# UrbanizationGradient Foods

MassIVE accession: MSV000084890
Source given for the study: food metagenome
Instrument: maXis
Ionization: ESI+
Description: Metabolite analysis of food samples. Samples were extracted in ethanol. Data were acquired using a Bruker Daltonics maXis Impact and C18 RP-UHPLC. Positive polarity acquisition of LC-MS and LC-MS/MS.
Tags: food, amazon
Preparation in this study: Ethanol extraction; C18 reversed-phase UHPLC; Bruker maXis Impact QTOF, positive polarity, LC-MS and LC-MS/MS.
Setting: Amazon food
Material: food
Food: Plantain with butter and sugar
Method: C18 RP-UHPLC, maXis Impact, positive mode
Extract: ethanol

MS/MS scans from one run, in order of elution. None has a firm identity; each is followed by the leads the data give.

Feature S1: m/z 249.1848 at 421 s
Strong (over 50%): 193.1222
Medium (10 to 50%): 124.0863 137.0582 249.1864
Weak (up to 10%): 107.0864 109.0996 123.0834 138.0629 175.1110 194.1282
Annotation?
Losses from the precursor: C4H8 to 193.1222. Candidate ion formulas, none certain: C16H25O2+ (39% of fragment height).

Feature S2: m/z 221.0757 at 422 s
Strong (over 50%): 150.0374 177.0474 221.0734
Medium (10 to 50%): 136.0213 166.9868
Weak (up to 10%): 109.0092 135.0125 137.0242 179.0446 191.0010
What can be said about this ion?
Tentative composition C11H13N2OS+. This spectrum alone may not be enough to confirm it.
Peak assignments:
- 221.0734 = C11H13N2OS+ (precursor)
- 177.0474 = C9H9N2S+
- 150.0374 = C8H8NS+
- 136.0213 = C7H6NS+
Possible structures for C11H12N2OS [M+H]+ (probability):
- 2-(4-Morpholinyl)benzothiazole, c1ccc2sc(N3CCOCC3)nc2c1, p=0.25
- not listed, p=0.75

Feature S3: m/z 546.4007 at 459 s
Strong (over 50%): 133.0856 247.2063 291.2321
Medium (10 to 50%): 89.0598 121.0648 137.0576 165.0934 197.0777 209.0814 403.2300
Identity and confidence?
The ion is C29H56NO8+.

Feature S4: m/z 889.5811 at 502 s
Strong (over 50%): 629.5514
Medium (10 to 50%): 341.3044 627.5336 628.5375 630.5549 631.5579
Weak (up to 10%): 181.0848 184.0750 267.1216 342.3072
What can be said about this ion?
Tentatively the lipid PI 38:3 (C47H85O13P, [M+H]+).
Peak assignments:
- 629.5514 = C41H73O4+
- 627.5336 = C41H71O4+
- 341.3044 = C21H41O3+

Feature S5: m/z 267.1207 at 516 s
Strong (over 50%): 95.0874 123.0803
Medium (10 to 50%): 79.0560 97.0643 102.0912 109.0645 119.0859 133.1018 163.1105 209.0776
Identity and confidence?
Tentative composition C12H20NaO5+. This spectrum alone may not be enough to confirm it.
Peak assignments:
- 209.0776 = C9H14NaO4+
- 133.1018 = C10H13+
- 123.0803 = C8H11O+
- 119.0859 = C9H11+
- 109.0645 = C7H9O+
- 97.0643 = C6H9O+

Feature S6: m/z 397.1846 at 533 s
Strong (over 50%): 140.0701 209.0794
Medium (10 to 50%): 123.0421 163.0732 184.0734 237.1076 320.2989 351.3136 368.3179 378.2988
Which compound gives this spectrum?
No confident match or formula.

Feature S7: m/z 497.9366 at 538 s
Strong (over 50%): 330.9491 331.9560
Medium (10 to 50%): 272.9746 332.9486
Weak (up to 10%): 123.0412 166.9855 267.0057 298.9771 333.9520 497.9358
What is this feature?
Reads as inorganic or metal-containing ion. This scan alone may not settle the call.

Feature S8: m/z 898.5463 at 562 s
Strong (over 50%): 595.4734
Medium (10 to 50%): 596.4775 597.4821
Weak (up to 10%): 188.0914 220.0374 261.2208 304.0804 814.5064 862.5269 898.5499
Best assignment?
Likely the lipid PI 38:7 (C47H77O13P, [M+NH4]+).
Peak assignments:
- 898.5499 = C47H81NO13P+ (precursor)
- 595.4734 = C39H63O4+
- 220.0374 = C7H11NO5P+
- 188.0914 = C8H14NO4+

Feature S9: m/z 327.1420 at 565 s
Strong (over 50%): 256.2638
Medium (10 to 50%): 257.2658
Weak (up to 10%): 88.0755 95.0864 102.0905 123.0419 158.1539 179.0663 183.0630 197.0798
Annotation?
Tentative composition C14H24NaO7+. This spectrum alone may not be enough to confirm it.

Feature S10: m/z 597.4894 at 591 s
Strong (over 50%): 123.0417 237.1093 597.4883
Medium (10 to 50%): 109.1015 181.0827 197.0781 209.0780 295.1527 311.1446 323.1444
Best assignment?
Small ions: 109.1015 C8H13+.

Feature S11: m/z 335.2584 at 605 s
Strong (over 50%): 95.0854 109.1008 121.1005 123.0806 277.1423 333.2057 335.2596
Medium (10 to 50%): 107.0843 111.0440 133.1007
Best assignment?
Tentative composition C21H35O3+. Possibly formed in the source.

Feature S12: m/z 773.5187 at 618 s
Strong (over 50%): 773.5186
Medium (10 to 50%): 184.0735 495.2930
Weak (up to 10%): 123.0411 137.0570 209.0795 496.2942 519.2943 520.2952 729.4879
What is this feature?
Not annotated.

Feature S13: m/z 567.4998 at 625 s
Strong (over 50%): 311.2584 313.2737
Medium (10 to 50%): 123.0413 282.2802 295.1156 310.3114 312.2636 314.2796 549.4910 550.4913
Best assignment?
Tentative composition C35H67O5+.
Peak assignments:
- 549.4910 = C35H65O4+
- 313.2737 = C19H37O3+
- 311.2584 = C19H35O3+

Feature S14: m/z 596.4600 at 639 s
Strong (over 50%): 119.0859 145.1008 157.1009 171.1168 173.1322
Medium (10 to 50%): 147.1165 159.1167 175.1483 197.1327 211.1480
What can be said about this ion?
Small ions: 173.1322 C13H17+, 171.1168 C13H15+, 159.1167 C12H15+, 157.1009 C12H13+, 147.1165 C11H15+, 145.1008 C11H13+, 119.0859 C9H11+. Candidate ion formulas, none certain: C38H63NO2P+ (100% of fragment height).

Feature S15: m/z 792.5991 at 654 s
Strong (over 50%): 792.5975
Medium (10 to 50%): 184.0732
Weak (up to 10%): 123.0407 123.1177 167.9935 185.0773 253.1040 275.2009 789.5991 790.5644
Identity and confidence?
Small ions: 123.1177 C9H15+.

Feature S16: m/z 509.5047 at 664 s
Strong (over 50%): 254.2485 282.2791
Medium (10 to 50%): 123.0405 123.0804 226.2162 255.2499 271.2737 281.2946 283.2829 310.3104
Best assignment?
C32H65N2O2+; most likely C32H64N2O2 as [M+H]+. No structure assigned. Likely class: Fatty Acyls.
Peak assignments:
- 310.3104 = C20H40NO+
- 282.2791 = C18H36NO+
- 281.2946 = C18H37N2+
- 271.2737 = C16H35N2O+
- 254.2485 = C16H32NO+
- 226.2162 = C14H28NO+
- 123.0804 = C8H11O+
Possible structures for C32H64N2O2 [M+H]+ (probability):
- N-[2-(tetradecanoylamino)ethyl]hexadecanamide, CCCCCCCCCCCCCCCC(=O)NCCNC(=O)CCCCCCCCCCCCC, p=0.50
- not listed, p=0.50

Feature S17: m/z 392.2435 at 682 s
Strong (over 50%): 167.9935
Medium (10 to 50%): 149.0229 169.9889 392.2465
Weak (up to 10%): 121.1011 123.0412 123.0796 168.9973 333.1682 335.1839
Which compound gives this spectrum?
Candidate ion formulas, none certain: C22H34NO5+ (60% of fragment height). If C22H34NO5+: assigned ions: 335.1839 C19H27O5+, 333.1682 C19H25O5+, 149.0229 C8H5O3+, 123.0796 C8H11O+, 121.1011 C9H13+.

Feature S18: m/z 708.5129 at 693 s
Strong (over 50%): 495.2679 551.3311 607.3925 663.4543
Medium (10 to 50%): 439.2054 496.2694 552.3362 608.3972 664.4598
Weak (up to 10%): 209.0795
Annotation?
Losses from the precursor: C2H7N to 663.4543.

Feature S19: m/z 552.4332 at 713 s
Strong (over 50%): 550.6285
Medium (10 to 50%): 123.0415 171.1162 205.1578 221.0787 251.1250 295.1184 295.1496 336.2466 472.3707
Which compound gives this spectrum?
Small ions: 171.1162 C13H15+.

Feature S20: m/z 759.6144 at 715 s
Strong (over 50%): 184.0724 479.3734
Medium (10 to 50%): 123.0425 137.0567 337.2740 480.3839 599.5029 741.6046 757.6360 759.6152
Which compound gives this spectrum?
Losses from the precursor: H2O to 741.6046.

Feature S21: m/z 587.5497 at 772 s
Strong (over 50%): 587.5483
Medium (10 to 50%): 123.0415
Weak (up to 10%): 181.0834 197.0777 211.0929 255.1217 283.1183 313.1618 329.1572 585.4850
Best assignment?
The ion is C36H72N2NaO2+. Another ion of the same compound would help confirm this.

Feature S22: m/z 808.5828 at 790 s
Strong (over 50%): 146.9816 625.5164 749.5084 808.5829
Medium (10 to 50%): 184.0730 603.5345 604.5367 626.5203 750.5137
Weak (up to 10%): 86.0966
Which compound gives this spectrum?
C44H84NNaO8P+; most likely C44H84NO8P as [M+Na]+. No structure assigned. Likely class: Glycerophospholipids.
Peak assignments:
- 808.5829 = C44H84NNaO8P+ (precursor)
- 749.5084 = C41H75NaO8P+
- 146.9816 = C2H5NaO4P+
- 86.0966 = C5H12N+
